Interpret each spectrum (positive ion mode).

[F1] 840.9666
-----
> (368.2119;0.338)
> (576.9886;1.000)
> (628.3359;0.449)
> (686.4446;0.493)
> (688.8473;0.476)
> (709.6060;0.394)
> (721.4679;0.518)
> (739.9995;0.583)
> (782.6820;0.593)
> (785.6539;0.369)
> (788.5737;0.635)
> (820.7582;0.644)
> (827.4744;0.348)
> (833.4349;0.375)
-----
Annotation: No confident formula. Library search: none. The spectrum may be mixed. RT 598 s. Collision energy 15.

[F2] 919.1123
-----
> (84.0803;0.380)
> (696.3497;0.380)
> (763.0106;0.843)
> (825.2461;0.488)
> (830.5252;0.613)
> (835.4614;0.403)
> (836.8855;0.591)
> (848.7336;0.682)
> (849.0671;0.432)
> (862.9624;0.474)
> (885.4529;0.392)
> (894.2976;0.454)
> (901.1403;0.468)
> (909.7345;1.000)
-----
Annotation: No confident formula. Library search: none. The spectrum may be mixed. RT 598 s. Collision energy 15.

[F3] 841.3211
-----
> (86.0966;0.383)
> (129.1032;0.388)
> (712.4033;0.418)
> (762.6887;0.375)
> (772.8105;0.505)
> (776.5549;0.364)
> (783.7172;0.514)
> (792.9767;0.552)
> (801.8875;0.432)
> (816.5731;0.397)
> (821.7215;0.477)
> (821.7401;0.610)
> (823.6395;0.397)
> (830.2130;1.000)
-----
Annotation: No confident formula. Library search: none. The spectrum may be mixed. RT 603 s. Collision energy 15.

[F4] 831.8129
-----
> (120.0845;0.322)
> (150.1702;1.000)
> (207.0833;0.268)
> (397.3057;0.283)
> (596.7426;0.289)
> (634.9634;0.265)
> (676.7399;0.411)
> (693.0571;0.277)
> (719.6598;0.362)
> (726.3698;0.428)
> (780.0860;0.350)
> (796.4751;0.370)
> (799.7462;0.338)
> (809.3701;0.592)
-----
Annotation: No confident formula. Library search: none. The spectrum may be mixed. RT 612 s. Collision energy 15.

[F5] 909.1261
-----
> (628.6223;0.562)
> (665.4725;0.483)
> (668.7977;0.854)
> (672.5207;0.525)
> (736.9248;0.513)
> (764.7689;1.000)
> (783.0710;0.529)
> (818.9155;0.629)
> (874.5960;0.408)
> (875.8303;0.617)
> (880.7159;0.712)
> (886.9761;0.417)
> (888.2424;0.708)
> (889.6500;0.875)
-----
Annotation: No confident formula. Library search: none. The spectrum may be mixed. RT 620 s. Collision energy 15.

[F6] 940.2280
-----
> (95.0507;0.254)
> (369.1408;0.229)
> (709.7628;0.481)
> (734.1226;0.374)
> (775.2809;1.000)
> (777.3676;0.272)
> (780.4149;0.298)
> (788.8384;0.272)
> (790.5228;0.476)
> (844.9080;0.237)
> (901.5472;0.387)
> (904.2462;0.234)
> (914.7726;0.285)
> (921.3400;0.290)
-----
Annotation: No confident formula. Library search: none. The spectrum may be mixed. RT 632 s. Collision energy 15.

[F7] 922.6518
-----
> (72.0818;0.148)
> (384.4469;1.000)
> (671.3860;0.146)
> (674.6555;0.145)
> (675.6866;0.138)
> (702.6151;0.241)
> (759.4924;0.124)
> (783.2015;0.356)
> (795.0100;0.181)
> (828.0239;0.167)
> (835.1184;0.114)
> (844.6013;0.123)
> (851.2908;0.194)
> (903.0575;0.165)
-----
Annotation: No confident formula. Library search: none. The spectrum may be mixed. RT 635 s. Collision energy 15.

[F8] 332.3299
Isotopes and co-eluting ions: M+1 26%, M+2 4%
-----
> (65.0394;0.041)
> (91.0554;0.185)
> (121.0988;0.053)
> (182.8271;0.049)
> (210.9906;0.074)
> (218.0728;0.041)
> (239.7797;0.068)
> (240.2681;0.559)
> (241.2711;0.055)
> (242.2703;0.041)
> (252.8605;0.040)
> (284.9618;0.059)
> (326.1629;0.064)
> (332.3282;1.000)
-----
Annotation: [M]+ of C23H42N; a weak lead is Benzyl-dimethyl-tetradecylammonium, CCCCCCCCCCCCCC[N+](C)(C)Cc1ccccc1 or something close to it. Likely class: Benzene and substituted derivatives. (p = 0.56). RT 636 s. Collision energy 15.
Annotated peaks: 332.3282: C23H42N+ precursor; 240.2681: C16H34N+ loss of C7H8; 121.0988: C9H13+; 91.0554: C7H7+; 65.0394: C5H5+
Possible structures (probability): Benzyl-dimethyl-tetradecylammonium, CCCCCCCCCCCCCC[N+](C)(C)Cc1ccccc1 as [M]+, p=0.56; Piptamine(antibiotic), CCCCCCCCCCCCCCCN(C)Cc1ccccc1 as [M+H]+, p=0.06; N-benzylhexadecan-1-amine, CCCCCCCCCCCCCCCCNCc1ccccc1 as [M+H]+, p=0.05; benzyl-dimethyl-tetradecan-3-ylazanium, CCCCCCCCCCCC(CC)[N+](C)(C)Cc1ccccc1 as [M]+, p=0.05; other, p=0.28

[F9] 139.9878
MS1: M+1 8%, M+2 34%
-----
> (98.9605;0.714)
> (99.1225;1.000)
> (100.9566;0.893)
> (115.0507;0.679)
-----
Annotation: Likely inorganic or metal-containing ion. A better scan would help confirm this. (p = 0.77). RT 636 s. Collision energy 15.

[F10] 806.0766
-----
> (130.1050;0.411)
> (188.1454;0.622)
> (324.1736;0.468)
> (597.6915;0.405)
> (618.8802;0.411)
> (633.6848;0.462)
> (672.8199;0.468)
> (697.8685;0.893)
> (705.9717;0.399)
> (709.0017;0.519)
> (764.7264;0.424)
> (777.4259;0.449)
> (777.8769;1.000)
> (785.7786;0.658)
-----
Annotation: Best ion formula, uncertain: C21H36KN7O16P3S+. This ion alone may not settle the call. The spectrum may be mixed. RT 636 s. Collision energy 15.

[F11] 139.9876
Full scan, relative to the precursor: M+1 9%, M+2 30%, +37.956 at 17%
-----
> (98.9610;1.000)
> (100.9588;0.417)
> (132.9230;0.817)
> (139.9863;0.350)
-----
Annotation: Likely inorganic or metal-containing ion. A better scan would help confirm this. (p = 0.78). RT 638 s. Collision energy 15.

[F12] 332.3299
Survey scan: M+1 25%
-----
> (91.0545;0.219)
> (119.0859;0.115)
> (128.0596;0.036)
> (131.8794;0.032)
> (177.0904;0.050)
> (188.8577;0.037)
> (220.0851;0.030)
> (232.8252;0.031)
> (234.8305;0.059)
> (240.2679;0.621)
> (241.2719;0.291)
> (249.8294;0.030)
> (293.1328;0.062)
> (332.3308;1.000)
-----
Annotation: [M]+ of C23H42N; a weak lead is Benzyl-dimethyl-tetradecylammonium, CCCCCCCCCCCCCC[N+](C)(C)Cc1ccccc1 or something close to it. Likely class: Benzene and substituted derivatives. (p = 0.60). RT 638 s. Collision energy 15.
Annotated peaks: 332.3308: C23H42N+ precursor; 240.2679: C16H34N+ loss of C7H8; 119.0859: C9H11+; 91.0545: C7H7+
Possible structures for C23H42N [M]+ (probability): Benzyl-dimethyl-tetradecylammonium, CCCCCCCCCCCCCC[N+](C)(C)Cc1ccccc1, p=0.60; other, p=0.40

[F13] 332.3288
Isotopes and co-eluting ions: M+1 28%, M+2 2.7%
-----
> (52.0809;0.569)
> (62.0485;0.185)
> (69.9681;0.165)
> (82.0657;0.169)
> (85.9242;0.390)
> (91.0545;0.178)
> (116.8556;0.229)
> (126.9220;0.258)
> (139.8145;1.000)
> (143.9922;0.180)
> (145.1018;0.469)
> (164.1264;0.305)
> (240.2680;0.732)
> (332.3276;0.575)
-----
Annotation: The ion is C23H42N+. A better scan would help confirm this. Much of the strong signal is not assigned to this ion. RT 639 s. Collision energy 15.

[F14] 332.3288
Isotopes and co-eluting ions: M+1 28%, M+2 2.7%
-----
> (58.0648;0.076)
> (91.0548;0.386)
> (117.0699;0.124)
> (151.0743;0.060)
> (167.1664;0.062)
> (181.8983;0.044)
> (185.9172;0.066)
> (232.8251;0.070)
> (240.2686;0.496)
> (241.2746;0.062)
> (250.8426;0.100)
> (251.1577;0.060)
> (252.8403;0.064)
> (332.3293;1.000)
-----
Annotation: [M]+ of C23H42N; a weak lead is Benzyl-dimethyl-tetradecylammonium, CCCCCCCCCCCCCC[N+](C)(C)Cc1ccccc1 or something close to it. Likely class: Benzene and substituted derivatives. (p = 0.54). RT 640 s. Collision energy 15.
Annotated peaks: 332.3293: C23H42N+ precursor; 240.2686: C16H34N+ loss of C7H8; 117.0699: C9H9+; 91.0548: C7H7+; 58.0648: C3H8N+
Possible structures for C23H42N [M]+ (probability): Benzyl-dimethyl-tetradecylammonium, CCCCCCCCCCCCCC[N+](C)(C)Cc1ccccc1, p=0.54; other, p=0.46

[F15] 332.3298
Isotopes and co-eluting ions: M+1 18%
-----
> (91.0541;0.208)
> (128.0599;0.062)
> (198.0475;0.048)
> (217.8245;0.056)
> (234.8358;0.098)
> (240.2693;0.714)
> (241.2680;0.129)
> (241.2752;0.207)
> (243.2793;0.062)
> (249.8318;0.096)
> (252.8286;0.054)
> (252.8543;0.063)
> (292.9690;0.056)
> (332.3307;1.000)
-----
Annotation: [M]+ of C23H42N; a weak lead is Benzyl-dimethyl-tetradecylammonium, CCCCCCCCCCCCCC[N+](C)(C)Cc1ccccc1 or something close to it. Likely class: Benzene and substituted derivatives. (p = 0.62). RT 642 s. Collision energy 15.
Annotated peaks: 332.3307: C23H42N+ precursor; 240.2693: C16H34N+ loss of C7H8; 91.0541: C7H7+
Possible structures (probability): Benzyl-dimethyl-tetradecylammonium, CCCCCCCCCCCCCC[N+](C)(C)Cc1ccccc1 as [M]+, p=0.62; N-benzylhexadecan-1-amine, CCCCCCCCCCCCCCCCNCc1ccccc1 as [M+H]+, p=0.08; Piptamine(antibiotic), CCCCCCCCCCCCCCCN(C)Cc1ccccc1 as [M+H]+, p=0.04; other, p=0.26

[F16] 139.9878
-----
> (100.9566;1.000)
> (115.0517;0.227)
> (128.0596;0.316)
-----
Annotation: Likely inorganic or metal-containing ion. A better scan would help confirm this. (p = 0.78). RT 643 s. Collision energy 15.

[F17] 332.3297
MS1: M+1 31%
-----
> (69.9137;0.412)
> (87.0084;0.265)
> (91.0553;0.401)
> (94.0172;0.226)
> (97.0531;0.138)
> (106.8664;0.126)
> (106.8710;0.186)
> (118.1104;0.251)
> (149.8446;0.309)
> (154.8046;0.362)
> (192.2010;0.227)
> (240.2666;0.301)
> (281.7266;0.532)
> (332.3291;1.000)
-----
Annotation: The ion is C23H42N+. A better scan would help confirm this. Much of the strong signal is not assigned to this ion. RT 643 s. Collision energy 15.

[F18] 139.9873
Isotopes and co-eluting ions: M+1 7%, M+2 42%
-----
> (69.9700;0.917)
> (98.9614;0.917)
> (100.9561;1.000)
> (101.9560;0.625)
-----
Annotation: Likely inorganic or metal-containing ion. A better scan would help confirm this. (p = 0.78). RT 643 s. Collision energy 15.

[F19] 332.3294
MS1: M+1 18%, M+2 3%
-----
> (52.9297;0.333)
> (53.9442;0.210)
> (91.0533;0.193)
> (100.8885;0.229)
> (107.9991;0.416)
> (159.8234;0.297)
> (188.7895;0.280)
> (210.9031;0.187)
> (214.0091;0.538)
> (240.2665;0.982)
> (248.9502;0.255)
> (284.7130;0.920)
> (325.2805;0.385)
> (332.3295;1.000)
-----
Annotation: [M]+ of C23H42N; a weak lead is Benzyl-dimethyl-tetradecylammonium, CCCCCCCCCCCCCC[N+](C)(C)Cc1ccccc1 or something close to it. Much of the strong signal is not assigned to this ion. RT 644 s. Collision energy 15.

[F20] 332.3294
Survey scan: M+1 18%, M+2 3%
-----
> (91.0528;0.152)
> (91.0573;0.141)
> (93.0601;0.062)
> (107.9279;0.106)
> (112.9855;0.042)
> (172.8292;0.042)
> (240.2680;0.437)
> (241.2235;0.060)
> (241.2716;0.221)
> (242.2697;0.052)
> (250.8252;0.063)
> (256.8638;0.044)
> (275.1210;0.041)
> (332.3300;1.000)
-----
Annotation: [M]+ of C23H42N; a weak lead is Benzyl-dimethyl-tetradecylammonium, CCCCCCCCCCCCCC[N+](C)(C)Cc1ccccc1 or something close to it. RT 645 s. Collision energy 15.

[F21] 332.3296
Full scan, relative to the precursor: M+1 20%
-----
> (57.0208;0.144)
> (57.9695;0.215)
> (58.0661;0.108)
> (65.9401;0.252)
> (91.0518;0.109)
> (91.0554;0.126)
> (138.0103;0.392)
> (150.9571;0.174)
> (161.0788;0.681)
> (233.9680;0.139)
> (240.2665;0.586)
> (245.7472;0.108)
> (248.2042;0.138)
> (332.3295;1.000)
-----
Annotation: Best ion formula, uncertain: C23H42N+. Much of the strong signal is not assigned to this ion. RT 646 s. Collision energy 15.

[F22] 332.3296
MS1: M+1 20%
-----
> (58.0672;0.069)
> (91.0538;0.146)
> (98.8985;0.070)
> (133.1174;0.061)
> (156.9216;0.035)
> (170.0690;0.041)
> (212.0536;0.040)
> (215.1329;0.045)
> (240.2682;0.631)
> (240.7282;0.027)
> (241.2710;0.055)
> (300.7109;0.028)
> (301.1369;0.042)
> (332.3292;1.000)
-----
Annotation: [M]+ of C23H42N; a weak lead is Benzyl-dimethyl-tetradecylammonium, CCCCCCCCCCCCCC[N+](C)(C)Cc1ccccc1 or something close to it. Likely class: Benzene and substituted derivatives. (p = 0.62). RT 646 s. Collision energy 15.
Annotated peaks: 332.3292: C23H42N+ precursor; 240.2682: C16H34N+ loss of C7H8; 91.0538: C7H7+
Possible structures (probability): Benzyl-dimethyl-tetradecylammonium, CCCCCCCCCCCCCC[N+](C)(C)Cc1ccccc1 as [M]+, p=0.62; Piptamine(antibiotic), CCCCCCCCCCCCCCCN(C)Cc1ccccc1 as [M+H]+, p=0.03; other, p=0.35

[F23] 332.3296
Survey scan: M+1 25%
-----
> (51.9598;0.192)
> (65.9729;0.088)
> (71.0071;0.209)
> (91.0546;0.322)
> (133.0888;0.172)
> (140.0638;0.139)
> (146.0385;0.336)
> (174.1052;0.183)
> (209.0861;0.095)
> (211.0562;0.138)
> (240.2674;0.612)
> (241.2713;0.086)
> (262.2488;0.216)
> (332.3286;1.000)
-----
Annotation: [M]+ of C23H42N; a weak lead is Benzyl-dimethyl-tetradecylammonium, CCCCCCCCCCCCCC[N+](C)(C)Cc1ccccc1 or something close to it. RT 647 s. Collision energy 15.

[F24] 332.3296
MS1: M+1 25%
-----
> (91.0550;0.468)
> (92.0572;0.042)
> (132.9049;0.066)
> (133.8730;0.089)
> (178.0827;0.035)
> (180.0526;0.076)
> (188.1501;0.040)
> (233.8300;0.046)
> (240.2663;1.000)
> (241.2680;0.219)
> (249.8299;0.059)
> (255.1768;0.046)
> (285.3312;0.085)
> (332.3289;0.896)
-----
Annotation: [M]+ of C23H42N; a weak lead is Benzyl-dimethyl-tetradecylammonium, CCCCCCCCCCCCCC[N+](C)(C)Cc1ccccc1 or something close to it. Likely class: Benzene and substituted derivatives. A better scan would help confirm this. (p = 0.58). RT 648 s. Collision energy 15.
Annotated peaks: 332.3289: C23H42N+ precursor; 240.2663: C16H34N+ loss of C7H8; 91.0550: C7H7+
Possible structures (probability): Benzyl-dimethyl-tetradecylammonium, CCCCCCCCCCCCCC[N+](C)(C)Cc1ccccc1 as [M]+, p=0.58; Piptamine(antibiotic), CCCCCCCCCCCCCCCN(C)Cc1ccccc1 as [M+H]+, p=0.03; other, p=0.39

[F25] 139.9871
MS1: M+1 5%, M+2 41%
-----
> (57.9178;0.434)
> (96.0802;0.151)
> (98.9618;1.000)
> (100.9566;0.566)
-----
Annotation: Likely inorganic or metal-containing ion. A better scan would help confirm this. (p = 0.78). RT 648 s. Collision energy 15.

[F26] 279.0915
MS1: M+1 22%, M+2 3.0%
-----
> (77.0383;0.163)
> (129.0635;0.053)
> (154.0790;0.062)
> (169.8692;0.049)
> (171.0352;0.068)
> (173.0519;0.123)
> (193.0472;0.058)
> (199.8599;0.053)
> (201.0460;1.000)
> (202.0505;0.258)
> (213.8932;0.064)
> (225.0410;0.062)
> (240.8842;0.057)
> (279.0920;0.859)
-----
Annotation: Ion C18H16OP+, likely [M+H]+ of C18H15OP; structure open. Likely class: Benzene and substituted derivatives. A better scan would help confirm this. (p = 0.93). RT 648 s. Collision energy 15.
Annotated peaks: 279.0920: C18H16OP+ precursor; 201.0460: C12H10OP+ loss of C6H6
Possible structures for C18H15OP [M+H]+ (probability): Triphenylphosphine oxide, O=P(c1ccccc1)(c1ccccc1)c1ccccc1, p=0.10; other, p=0.90

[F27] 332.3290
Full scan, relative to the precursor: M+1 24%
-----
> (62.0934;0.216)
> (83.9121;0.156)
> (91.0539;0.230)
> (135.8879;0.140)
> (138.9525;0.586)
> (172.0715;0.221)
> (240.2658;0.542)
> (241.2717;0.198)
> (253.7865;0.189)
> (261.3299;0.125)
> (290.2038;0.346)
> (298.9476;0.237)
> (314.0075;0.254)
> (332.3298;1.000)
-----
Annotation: Best ion formula, uncertain: C23H42N+. Much of the strong signal is not assigned to this ion. RT 649 s. Collision energy 15.

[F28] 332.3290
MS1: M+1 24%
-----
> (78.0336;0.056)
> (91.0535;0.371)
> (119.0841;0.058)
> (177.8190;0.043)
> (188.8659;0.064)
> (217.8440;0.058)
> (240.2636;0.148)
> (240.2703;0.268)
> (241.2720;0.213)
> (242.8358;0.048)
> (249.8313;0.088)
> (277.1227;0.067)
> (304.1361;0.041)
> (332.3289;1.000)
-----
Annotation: [M]+ of C23H42N; a weak lead is Benzyl-dimethyl-tetradecylammonium, CCCCCCCCCCCCCC[N+](C)(C)Cc1ccccc1 or something close to it. RT 649 s. Collision energy 15.

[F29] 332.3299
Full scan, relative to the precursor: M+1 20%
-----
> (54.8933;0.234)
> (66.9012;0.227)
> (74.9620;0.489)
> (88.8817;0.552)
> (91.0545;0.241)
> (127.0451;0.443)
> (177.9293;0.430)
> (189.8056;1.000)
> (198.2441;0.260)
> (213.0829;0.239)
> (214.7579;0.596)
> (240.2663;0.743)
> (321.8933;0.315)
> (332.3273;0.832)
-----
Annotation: Best ion formula, uncertain: C23H42N+. Much of the strong signal is not assigned to this ion. RT 650 s. Collision energy 15.

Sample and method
Mass spectrometer: Waters SYNAPT G2-S
